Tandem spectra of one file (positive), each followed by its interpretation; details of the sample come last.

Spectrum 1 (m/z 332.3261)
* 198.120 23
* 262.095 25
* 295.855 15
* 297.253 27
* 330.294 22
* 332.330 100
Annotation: Ion formula probably C21H43NNa+. Another ion of the same compound would help confirm this. Retention time: 6.4 min.

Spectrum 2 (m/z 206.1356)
* 76.075 7 = C3H10NO+
* 102.055 10 = C4H8NO2+ (piece *C(=O)NCCCO)
* 103.074 5 = C5H11O2+ (piece *C(O)C(C)(C)CO)
* 113.061 7 = C6H9O2+
* 126.089 5
* 143.993 4
* 170.117 10 = C9H16NO2+
* 187.203 1
* 188.127 15 = C9H18NO3+
* 206.138 100 = C9H20NO4+ precursor
Annotation: Likely Dexpanthenol, CC(C)(CO)C(O)C(=O)NCCCO (C9H19NO4, [M+H]+). Class: Fatty Acyls. Estimated probability 0.89. Retention time: 5.9 min.
Chance of each structure for C9H19NO4 [M+H]+: 0.89 Dexpanthenol, CC(C)(CO)C(O)C(=O)NCCCO; 0.11 none of these

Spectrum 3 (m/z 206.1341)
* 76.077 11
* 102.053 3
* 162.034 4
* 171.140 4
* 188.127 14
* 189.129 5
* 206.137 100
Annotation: No annotation. Retention time: 5.4 min.

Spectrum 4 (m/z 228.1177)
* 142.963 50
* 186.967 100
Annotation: Ion formula probably C9H19NNaO4+. Another ion of the same compound would help confirm this. Retention time: 5.9 min.

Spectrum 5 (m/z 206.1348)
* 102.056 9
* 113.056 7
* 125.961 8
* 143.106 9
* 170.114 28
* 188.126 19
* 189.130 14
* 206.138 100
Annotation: Neutral losses: 2 H2O to 170.114. Retention time: 4.7 min.

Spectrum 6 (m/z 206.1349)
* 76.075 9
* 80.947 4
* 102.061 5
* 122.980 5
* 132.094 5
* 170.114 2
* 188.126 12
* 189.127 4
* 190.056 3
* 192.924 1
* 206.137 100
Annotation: Neutral losses: H2O to 188.126, 2 H2O to 170.114. Retention time: 6.1 min.

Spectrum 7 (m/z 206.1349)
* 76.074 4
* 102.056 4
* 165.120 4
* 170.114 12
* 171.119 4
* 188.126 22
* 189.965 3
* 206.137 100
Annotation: Neutral losses: H2O to 188.126, 2 H2O to 170.114. Retention time: 7.0 min.

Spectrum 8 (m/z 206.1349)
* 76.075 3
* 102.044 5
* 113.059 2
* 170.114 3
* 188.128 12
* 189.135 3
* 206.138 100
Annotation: Neutral losses: 2 H2O to 170.114. Retention time: 6.8 min.

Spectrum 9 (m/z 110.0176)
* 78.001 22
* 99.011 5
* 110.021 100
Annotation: Likely magnesium adduct ion: MgC2H7O2Na+. This scan alone may not settle the call. Estimated probability 0.80. Retention time: 6.7 min.

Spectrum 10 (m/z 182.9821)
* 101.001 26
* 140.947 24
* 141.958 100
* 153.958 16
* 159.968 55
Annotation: Reads as inorganic or metal-containing ion. This scan alone may not settle the call. Estimated probability 0.71. Retention time: 6.8 min.

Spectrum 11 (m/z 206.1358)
* 76.075 2 = C3H10NO+
* 87.084 1
* 102.056 11 = C4H8NO2+
* 102.904 2
* 159.078 2
* 159.122 5
* 170.117 14 = C9H16NO2+
* 188.129 5 = C9H18NO3+
* 189.128 3
* 190.085 2
* 206.137 100 = C9H20NO4+ precursor
Annotation: Likely Dexpanthenol, CC(C)(CO)C(O)C(=O)NCCCO or a close isomer (C9H19NO4, [M+H]+). Estimated probability 0.71. Retention time: 6.6 min.
Chance of each structure for C9H19NO4 [M+H]+: 0.40 Dexpanthenol, CC(C)(CO)C(O)C(=O)NCCCO; 0.60 none of these

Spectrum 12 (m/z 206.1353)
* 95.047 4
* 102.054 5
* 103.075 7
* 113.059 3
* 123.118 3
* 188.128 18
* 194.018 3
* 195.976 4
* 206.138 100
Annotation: No annotation. Retention time: 6.2 min.

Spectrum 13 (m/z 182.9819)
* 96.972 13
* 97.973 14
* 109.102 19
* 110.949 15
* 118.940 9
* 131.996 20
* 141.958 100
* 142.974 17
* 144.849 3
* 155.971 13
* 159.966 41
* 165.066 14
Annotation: Reads as inorganic or metal-containing ion. This scan alone may not settle the call. Estimated probability 0.77. Retention time: 6.2 min.

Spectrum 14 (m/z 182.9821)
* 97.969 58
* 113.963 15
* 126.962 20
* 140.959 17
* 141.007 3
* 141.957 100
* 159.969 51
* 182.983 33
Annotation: Reads as inorganic or metal-containing ion. Estimated probability 0.80. Retention time: 6.3 min.

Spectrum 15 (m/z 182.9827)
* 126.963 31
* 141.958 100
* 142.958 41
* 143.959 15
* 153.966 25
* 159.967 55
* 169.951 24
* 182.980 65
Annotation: Reads as inorganic or metal-containing ion. Estimated probability 0.80. Retention time: 5.7 min.

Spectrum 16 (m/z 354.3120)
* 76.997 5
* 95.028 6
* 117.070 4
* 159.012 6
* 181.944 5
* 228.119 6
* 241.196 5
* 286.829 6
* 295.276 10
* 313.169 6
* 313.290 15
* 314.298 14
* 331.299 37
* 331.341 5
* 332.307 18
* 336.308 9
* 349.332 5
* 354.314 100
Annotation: Ion formula probably C23H41NNa+. Another ion of the same compound would help confirm this. Retention time: 7.0 min.

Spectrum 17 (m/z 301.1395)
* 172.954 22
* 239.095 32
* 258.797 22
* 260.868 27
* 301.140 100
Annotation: Composition C16H22NaO4+; not identified further. Another ion of the same compound would help confirm this. Some main peaks are unassigned, so the spectrum may be mixed. Retention time: 6.3 min.

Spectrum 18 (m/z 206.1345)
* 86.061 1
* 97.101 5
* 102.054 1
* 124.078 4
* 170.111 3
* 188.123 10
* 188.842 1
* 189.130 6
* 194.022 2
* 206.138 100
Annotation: Neutral losses: H2O to 188.123. Retention time: 6.2 min.

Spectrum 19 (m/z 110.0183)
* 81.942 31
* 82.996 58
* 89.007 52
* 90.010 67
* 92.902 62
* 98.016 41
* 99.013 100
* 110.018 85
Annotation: Likely magnesium adduct ion: MgC2H7O2Na+. This scan alone may not settle the call. Estimated probability 0.78. Retention time: 6.7 min.

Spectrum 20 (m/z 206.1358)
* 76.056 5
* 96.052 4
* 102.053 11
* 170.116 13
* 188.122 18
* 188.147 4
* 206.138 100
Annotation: Ion formula probably C9H20NO4+. This scan alone may not settle the call. Retention time: 6.2 min.

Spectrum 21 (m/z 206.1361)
* 76.056 3
* 80.951 4
* 102.054 7 = C4H8NO2+ (piece *C(=O)NCCCO)
* 103.076 3 = C5H11O2+ (piece *C(O)C(C)(C)CO)
* 170.118 8 = C9H16NO2+
* 171.117 2
* 188.129 11 = C9H18NO3+
* 206.138 100 = C9H20NO4+ precursor
Annotation: Likely Dexpanthenol, CC(C)(CO)C(O)C(=O)NCCCO (C9H19NO4, [M+H]+). This scan alone may not settle the call. Estimated probability 0.80. Retention time: 5.3 min.
Chance of each structure for C9H19NO4 [M+H]+: 0.80 Dexpanthenol, CC(C)(CO)C(O)C(=O)NCCCO; 0.20 none of these

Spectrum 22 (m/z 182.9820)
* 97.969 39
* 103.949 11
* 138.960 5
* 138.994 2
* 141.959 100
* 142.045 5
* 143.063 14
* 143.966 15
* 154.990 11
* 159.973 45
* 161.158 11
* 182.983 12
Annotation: Reads as inorganic or metal-containing ion. This scan alone may not settle the call. Estimated probability 0.71. Retention time: 5.4 min.

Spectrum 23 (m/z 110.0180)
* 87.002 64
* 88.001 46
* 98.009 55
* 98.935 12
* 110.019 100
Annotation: Likely magnesium adduct ion: MgC2H7O2Na+. This scan alone may not settle the call. Estimated probability 0.80. Retention time: 6.7 min.

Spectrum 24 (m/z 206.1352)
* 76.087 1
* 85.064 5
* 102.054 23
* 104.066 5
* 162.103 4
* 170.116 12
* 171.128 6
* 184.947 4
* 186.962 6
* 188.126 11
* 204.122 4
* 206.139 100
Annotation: Not annotated. Retention time: 5.2 min.

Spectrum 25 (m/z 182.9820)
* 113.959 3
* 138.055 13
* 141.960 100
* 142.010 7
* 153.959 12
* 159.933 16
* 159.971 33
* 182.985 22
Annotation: Reads as inorganic or metal-containing ion. Estimated probability 0.80. Retention time: 6.2 min.

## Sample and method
Mass spectrometer: maXis
Run type: blank
Project: skin swabs
